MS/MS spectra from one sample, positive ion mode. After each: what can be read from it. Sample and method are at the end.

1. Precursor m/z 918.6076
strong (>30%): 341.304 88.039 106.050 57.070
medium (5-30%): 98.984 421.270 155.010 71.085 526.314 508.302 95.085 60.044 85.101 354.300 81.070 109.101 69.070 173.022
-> Low-mass fragments fit 106.050 C3H8NO3+, 95.085 C7H11+, 88.039 C3H6NO2+, 85.101 C6H13+, 81.070 C6H9+, 71.085 C5H11+, 60.044 C2H6NO+, 57.070 C4H9+. Retention time: 416 s.

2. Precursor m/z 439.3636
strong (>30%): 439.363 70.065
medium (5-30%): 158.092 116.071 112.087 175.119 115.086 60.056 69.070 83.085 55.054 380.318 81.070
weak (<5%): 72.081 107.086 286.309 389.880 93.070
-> Fragments: 158.092 C6H12N3O2+, 116.071 C5H10NO2+, 112.087 C5H10N3+, 70.065 C4H8N+. Tentatively the lipid FA 18:1 amide of arginine (C24H46N4O3, [M+H]+). Retention time: 419 s.

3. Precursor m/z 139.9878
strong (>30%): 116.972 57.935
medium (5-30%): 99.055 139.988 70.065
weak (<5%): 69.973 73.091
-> Likely inorganic or metal-containing ion. This scan alone may not settle the call. Retention time: 420 s.

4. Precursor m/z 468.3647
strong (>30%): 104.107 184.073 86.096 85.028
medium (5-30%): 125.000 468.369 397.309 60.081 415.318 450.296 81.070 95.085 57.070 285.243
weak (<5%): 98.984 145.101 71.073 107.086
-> Low-mass fragments fit 104.107 C5H14NO+, 95.085 C7H11+, 86.096 C5H12N+, 85.028 C4H5O2+, 81.070 C6H9+, 60.081 C3H10N+, 57.070 C4H9+. Possible markers: 104.107 (choline), 85.028 (the acylcarnitine marker). Retention time: 421 s.

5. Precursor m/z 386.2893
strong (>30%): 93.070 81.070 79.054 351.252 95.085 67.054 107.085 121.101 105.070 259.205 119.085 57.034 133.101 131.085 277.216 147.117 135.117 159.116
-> Mass differences fit H2O + NH3 to 351.252. Fragment formulas: 93.070 C7H9+, 81.070 C6H9+, 79.054 C6H7+. Tentatively the lipid MG 18:3;O (C21H36O5, [M+NH4]+). Retention time: 422 s.

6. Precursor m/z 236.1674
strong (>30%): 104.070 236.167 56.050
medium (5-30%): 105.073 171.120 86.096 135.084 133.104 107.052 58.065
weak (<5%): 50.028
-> Candidate ion formulas, none certain: C11H26NO2S+ (score 0.82, explains 87%). Top candidate: [M+H]+ of C11H25NO2S. Assuming C11H26NO2S+: fragment formulas: 104.070 C4H10NO2+, 56.050 C3H6N+. Retention time: 425 s.

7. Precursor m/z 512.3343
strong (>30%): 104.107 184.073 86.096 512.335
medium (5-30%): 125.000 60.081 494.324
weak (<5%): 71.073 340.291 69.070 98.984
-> Main product ions: 494.324 C24H49NO7P+, 184.073 C5H15NO4P+, 125.000 C2H6O4P+, 104.107 C5H14NO+, 86.096 C5H12N+, 60.081 C3H10N+. Tentatively the lipid LPC 16:0;O (C24H50NO8P, [M+H]+). Retention time: 427 s.

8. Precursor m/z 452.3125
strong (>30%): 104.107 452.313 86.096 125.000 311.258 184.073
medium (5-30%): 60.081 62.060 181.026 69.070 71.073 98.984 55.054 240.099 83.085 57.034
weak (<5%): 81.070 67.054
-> Peaks explained: 311.258 C19H35O3+, 125.000 C2H6O4P+, 104.107 C5H14NO+, 86.096 C5H12N+. Ion C22H47NO6P+, likely [M+H]+ of C22H46NO6P; structure open. Likely class: Glycerophospholipids. Retention time: 428 s.

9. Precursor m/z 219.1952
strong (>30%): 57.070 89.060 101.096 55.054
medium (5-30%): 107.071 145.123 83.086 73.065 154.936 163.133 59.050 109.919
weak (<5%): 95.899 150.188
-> Fragment formulas: 101.096 C6H13O+, 57.070 C4H9+, 55.054 C4H7+. [M+H]+ of C12H26O3, probably 1-[2-(2-butoxyethoxy)ethoxy]butane, CCCCOCCOCCOCCCC. Likely class: Organooxygen compounds. Retention time: 428 s.
Chance of each structure for C12H26O3 [M+H]+: 1-[2-(2-butoxyethoxy)ethoxy]butane, CCCCOCCOCCOCCCC: 0.72; not listed: 0.28

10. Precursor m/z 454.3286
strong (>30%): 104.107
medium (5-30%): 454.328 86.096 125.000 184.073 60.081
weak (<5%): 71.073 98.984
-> Fragment formulas: 125.000 C2H6O4P+, 104.107 C5H14NO+, 86.096 C5H12N+. Probably LPC O-14:0, C22H48NO6P, as [M+H]+. Retention time: 430 s.

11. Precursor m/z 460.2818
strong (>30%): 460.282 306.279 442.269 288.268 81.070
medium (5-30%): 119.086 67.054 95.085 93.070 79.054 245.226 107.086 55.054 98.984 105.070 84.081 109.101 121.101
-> Peaks explained: 306.279 C20H36NO+, 288.268 C20H34N+, 81.070 C6H9+. Probably LPE O-18:4, C23H42NO6P, as [M+H]+. Retention time: 430 s.

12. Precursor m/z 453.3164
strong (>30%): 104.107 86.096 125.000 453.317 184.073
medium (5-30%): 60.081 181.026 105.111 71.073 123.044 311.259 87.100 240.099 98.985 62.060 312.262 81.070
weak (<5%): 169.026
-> Tentatively the lipid LPC O-14:1 (C22H46NO6P, [M+H]+). What was isolated is the M+1 isotope of that ion. Retention time: 430 s.

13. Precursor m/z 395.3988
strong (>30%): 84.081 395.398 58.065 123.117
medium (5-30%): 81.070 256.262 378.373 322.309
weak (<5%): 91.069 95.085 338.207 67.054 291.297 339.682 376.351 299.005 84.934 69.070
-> Fragments: 378.373 C25H48NO+, 322.309 C21H40NO+, 123.117 C9H15+, 84.081 C5H10N+, 81.070 C6H9+, 58.065 C3H8N+. Likely N-(2,2,6,6-tetramethylpiperidin-4-yl)hexadecanamide, CCCCCCCCCCCCCCCC(=O)NC1CC(C)(C)NC(C)(C)C1 or a close isomer (C25H50N2O, [M+H]+). Likely class: Fatty Acyls. Retention time: 432 s.
Chance of each structure for C25H50N2O [M+H]+: N-(2,2,6,6-tetramethylpiperidin-4-yl)hexadecanamide, CCCCCCCCCCCCCCCC(=O)NC1CC(C)(C)NC(C)(C)C1: 0.71; not listed: 0.29

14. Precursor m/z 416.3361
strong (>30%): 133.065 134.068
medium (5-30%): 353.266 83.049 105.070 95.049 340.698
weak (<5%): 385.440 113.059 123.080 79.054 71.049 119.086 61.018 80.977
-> Low-mass fragments fit 105.070 C8H9+, 95.049 C6H7O+, 83.049 C5H7O+. Retention time: 432 s.

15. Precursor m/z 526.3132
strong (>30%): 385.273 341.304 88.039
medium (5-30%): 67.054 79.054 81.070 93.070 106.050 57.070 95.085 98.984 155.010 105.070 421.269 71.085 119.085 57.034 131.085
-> Fragments: 385.273 C18H42O6P+, 341.304 C21H41O3+, 88.039 C3H6NO2+, 67.054 C5H7+. Tentatively the lipid LPS 18:0 (C24H48NO9P, [M+H]+). Retention time: 433 s.

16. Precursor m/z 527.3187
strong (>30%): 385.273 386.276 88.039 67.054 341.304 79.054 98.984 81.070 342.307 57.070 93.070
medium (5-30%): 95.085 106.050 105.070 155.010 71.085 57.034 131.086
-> Best ion formula, uncertain: C24H49NO9P+. What was isolated is the M+1 isotope of that ion. Retention time: 433 s.

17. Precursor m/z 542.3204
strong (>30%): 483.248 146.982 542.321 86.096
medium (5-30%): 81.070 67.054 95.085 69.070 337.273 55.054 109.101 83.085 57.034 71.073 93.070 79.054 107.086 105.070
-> Mass differences fit C3H9N to 483.248. Fragments: 483.248 C23H41NaO7P+, 146.982 C2H5NaO4P+. Probably LPC 18:2, C26H50NO7P, as [M+Na]+. Retention time: 434 s.

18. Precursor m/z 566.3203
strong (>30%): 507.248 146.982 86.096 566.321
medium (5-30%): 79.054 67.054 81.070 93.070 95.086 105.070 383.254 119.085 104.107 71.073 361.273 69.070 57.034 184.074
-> Mass differences fit C3H9N to 507.248. Assigned ions: 507.248 C25H41NaO7P+, 146.982 C2H5NaO4P+, 86.096 C5H12N+, 79.054 C6H7+. Ion C28H50NNaO7P+, likely [M+Na]+ of C28H50NO7P; structure open. Likely class: Glycerophospholipids. Retention time: 435 s.

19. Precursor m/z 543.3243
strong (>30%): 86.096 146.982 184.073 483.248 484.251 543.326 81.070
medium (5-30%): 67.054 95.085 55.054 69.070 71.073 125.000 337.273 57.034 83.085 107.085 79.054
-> Mass differences fit C3H9N to 484.251. Tentatively the lipid LPC 18:2 (C26H50NO7P, [M+Na]+). What was isolated is the M+1 isotope of that ion. Retention time: 435 s.

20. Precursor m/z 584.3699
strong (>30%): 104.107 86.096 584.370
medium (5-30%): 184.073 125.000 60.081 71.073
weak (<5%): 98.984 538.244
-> Main product ions: 184.073 C5H15NO4P+, 125.000 C2H6O4P+, 104.107 C5H14NO+, 86.096 C5H12N+. Best ion formula, uncertain: C31H55NO7P+. Likely class: Glycerophospholipids. Retention time: 438 s.

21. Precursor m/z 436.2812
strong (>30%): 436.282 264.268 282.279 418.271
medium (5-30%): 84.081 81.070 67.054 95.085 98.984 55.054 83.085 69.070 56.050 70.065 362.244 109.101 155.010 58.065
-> Mass differences fit H2O to 418.271. Main product ions: 418.271 C21H41NO5P+, 282.279 C18H36NO+, 264.268 C18H34N+, 84.081 C5H10N+, 81.070 C6H9+, 67.054 C5H7+. Probably LPE O-16:2, C21H42NO6P, as [M+H]+. Retention time: 438 s.

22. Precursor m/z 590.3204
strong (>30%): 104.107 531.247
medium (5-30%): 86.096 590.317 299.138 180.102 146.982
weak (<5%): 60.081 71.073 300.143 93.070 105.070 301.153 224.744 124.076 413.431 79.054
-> Mass differences fit C3H9N to 531.247. Fragments: 531.247 C27H41NaO7P+, 104.107 C5H14NO+. Tentatively the lipid LPC 22:6 (C30H50NO7P, [M+Na]+). Retention time: 439 s.

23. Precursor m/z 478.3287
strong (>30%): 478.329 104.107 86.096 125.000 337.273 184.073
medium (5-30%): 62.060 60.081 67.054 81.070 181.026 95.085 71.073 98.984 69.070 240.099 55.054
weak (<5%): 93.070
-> Tentatively the lipid LPC O-16:2 (C24H48NO6P, [M+H]+). Retention time: 439 s.

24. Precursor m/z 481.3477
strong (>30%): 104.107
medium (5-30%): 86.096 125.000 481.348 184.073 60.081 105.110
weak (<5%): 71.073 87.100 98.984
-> The ion is C24H51NO6P+. Likely class: Glycerophospholipids. What was isolated is the M+1 isotope of that ion. Retention time: 439 s.

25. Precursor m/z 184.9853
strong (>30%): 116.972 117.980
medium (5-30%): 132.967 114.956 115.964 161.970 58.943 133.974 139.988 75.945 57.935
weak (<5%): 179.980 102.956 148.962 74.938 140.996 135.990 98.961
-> Likely inorganic or metal-containing ion. Retention time: 442 s.

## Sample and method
Species: Mus musculus
Instrument: Q Exactive
Genotype: wild type
Extract: 70% methanol
Material: cecum
Data set: BAAT knockout mouse metabolome
